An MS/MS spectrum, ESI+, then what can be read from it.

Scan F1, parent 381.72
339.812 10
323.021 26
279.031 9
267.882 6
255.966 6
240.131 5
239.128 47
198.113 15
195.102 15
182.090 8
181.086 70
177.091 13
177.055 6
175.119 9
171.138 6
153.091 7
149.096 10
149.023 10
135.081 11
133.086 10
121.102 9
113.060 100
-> Fragments with one fitting formula: 121.102 C9H13+, 113.060 C6H9O2+. Formula: undetermined. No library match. tR 844 s.

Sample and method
Organism or sample type: Theonella swinhoei
Instrument: Q Exactive
Study design: Extracts of Theonella swinhoei (white chemotype) sponges from Israel and Japan were analysed by LC-MS to study production of theonellamide peptides. Runs cover whole sponge, separated cell fractions and different extraction or acquisition settings.
Preparation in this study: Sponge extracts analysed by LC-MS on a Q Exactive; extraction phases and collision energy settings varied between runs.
Data set: Theonella swinhoei (white chemotype)
